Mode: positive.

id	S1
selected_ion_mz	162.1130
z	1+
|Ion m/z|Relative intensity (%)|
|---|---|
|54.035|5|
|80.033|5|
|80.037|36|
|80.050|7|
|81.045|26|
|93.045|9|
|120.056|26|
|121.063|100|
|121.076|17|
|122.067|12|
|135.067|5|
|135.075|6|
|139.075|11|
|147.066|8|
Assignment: The ion is C7H16NO3+. A better scan would help confirm this. Some main peaks are unassigned, so the spectrum may be mixed. Elutes at 9.7 min.

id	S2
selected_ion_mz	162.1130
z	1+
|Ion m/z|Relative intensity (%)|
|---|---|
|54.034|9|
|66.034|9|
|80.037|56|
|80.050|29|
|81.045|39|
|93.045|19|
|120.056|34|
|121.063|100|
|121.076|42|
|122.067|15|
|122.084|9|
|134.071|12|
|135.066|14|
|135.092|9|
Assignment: The ion is C7H16NO3+. A better scan would help confirm this. Some main peaks are unassigned, so the spectrum may be mixed. Elutes at 10.0 min.

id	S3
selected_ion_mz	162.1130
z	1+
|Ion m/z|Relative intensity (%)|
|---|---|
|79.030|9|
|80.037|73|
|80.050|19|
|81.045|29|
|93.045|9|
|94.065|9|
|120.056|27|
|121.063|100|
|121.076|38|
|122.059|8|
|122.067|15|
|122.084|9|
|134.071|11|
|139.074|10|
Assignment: The ion is C7H16NO3+. A better scan would help confirm this. Some main peaks are unassigned, so the spectrum may be mixed. Elutes at 10.5 min.

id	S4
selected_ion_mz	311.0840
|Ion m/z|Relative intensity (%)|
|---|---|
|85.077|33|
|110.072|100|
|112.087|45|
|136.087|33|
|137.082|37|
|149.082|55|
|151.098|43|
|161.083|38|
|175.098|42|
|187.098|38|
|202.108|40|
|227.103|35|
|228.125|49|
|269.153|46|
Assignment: Fragments with one fitting formula: 85.077 C4H9N2+. Formula: undetermined. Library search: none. Elutes at 10.7 min.

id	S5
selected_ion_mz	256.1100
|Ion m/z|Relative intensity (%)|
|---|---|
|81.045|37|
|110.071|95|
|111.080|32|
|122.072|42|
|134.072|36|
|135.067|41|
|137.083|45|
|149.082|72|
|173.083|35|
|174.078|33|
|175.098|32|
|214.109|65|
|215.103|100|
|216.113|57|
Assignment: Fragments with one fitting formula: 81.045 C4H5N2+. Formula: undetermined. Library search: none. Elutes at 11.0 min.

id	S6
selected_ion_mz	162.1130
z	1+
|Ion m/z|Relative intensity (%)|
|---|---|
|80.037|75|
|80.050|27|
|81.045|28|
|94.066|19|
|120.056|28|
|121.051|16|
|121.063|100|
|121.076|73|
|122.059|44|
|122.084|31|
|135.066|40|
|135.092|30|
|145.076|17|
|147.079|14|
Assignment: The ion is C7H16NO3+. A better scan would help confirm this. Elutes at 11.2 min.

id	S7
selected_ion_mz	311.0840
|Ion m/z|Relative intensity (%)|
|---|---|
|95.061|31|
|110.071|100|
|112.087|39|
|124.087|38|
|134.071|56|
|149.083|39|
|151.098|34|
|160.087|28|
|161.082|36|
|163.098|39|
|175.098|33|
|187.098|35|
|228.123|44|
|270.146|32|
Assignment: Fragments with one fitting formula: 95.061 C5H7N2+. Formula: undetermined. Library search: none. Elutes at 11.3 min.

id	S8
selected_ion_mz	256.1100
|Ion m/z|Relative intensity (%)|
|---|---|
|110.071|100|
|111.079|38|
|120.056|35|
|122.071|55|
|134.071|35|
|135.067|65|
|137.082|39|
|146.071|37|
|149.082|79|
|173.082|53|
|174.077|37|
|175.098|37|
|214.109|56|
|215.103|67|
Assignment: Probably not a sample metabolite as such: magnesium adduct ion, MgC18H16+. Elutes at 11.4 min.

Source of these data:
Source given for the study: chemicals
Mass spectrometer: Q Exactive Plus
Dose: 0.1 uM
Material: hydroxybupropion
Setting: Metal surface
Time: 45 min
Project: Swabbing Project Massive Documents data
